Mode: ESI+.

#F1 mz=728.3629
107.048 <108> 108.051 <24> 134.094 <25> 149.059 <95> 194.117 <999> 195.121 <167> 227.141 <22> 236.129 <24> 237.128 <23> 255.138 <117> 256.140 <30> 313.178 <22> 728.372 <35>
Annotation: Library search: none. Ranked ion formulas (unconfirmed): C39H54NO12+ 0.19. Eluted at 5.4 min.

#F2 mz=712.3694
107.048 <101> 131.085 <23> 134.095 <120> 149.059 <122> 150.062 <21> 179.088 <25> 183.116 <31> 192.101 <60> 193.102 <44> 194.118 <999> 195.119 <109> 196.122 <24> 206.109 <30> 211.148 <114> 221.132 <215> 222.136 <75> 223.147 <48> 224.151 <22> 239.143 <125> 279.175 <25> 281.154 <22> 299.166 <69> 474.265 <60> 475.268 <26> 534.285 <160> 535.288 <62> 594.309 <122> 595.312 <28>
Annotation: C39H54NO11+; most likely C39H53NO11 as [M+H]+. No structure assigned. Likely class: Prenol lipids. Confidence 0.89. Eluted at 5.6 min.
Peak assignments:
107.048 C7H7O+
134.095 C9H12N+
149.059 C9H9O2+
192.101 C11H14NO2+
193.102 C15H13+
194.118 C11H16NO2+
211.148 C16H19+
221.132 C17H17+
223.147 C17H19+
239.143 C17H19O+
299.166 C19H23O3+
594.309 C34H44NO8+ (loss of C5H10O3)

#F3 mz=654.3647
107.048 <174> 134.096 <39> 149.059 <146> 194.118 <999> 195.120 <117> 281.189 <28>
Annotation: [M+H]+ of C37H51NO9; a weak lead is C=C1C(OC(=O)CC(c2ccccc2)N(C)C)CCC2(C)C(OC(C)=O)C(O)C3=C(C)C(OC(C)=O)CC(C(OC(C)=O)C12)C3(C)C or something close to it. Likely class: Prenol lipids. Confidence 0.51. Eluted at 5.7 min.
Peak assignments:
107.048 C7H7O+
149.059 C9H9O2+
194.118 C11H16NO2+
Structure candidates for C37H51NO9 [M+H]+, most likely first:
C=C1C(OC(=O)CC(c2ccccc2)N(C)C)CCC2(C)C(OC(C)=O)C(O)C3=C(C)C(OC(C)=O)CC(C(OC(C)=O)C12)C3(C)C, p=6%
C=C1C(OC(=O)CC(c2ccccc2)N(C)C)CCC2(C)C(O)C(OC(C)=O)C3=C(C)C(OC(C)=O)CC(C(OC(C)=O)C12)C3(C)C, p=6%
Taxuspine Z, C=C1C(OC(=O)CC(c2ccccc2)N(C)C)CCC2(C)C(OC(C)=O)C(OC(C)=O)C3=C(C)C(OC(C)=O)CC(C(O)C12)C3(C)C, p=5%
something else, p=83%

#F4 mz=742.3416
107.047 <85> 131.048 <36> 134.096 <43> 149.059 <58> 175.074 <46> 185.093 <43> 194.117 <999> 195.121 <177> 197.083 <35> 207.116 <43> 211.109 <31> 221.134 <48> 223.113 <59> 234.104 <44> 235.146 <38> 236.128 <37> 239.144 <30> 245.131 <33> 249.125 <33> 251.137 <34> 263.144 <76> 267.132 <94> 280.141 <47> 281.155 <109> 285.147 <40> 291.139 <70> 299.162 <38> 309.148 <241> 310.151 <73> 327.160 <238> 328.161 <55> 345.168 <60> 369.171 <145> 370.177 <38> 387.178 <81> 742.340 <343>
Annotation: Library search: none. Ranked ion formulas (unconfirmed): C39H52NO13+ 0.18. Eluted at 5.5 min.

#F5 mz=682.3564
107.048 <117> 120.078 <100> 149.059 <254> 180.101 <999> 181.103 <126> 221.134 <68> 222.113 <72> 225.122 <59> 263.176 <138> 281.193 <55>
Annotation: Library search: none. Ranked ion formulas (unconfirmed): C31H57NO13P+ 0.11. Eluted at 6.1 min.

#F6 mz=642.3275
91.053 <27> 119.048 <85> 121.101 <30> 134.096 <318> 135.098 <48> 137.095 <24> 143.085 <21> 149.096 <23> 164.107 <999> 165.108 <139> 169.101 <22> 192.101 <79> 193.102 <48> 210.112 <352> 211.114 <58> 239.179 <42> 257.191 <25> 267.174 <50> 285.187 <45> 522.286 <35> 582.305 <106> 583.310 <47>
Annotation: C35H48NO10+; most likely C35H47NO10 as [M+H]+. No structure assigned. Confidence 0.88. Eluted at 4.7 min.
Peak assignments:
119.048 C8H7O+
134.096 C9H12N+
164.107 C10H14NO+
192.101 C11H14NO2+
193.102 C15H13+
210.112 C11H16NO3+
239.179 C18H23+
267.174 C19H23O+
285.187 C19H25O2+
582.305 C33H44NO8+ (loss of C2H4O2)
Structure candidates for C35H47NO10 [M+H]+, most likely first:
Taxine A, CC(=O)OC1CC2C(OC(C)=O)C=C3CC(C)(C(=O)C(O)C(=C1C)C2(C)C)C(O)CC3OC(=O)C(O)C(c1ccccc1)N(C)C, p=46%
C=C1C(OC(=O)C(O)C(c2ccccc2)N(C)C)CC(OC(C)=O)C2(C)C1CC1C(O)C(O)C(C)=C(C(=O)C2OC(C)=O)C1(C)C, p=24%
something else, p=30%

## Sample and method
Study organism: Homo sapiens
MS platform: maXis
Sample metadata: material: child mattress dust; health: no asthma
Dataset: Mattress Dust
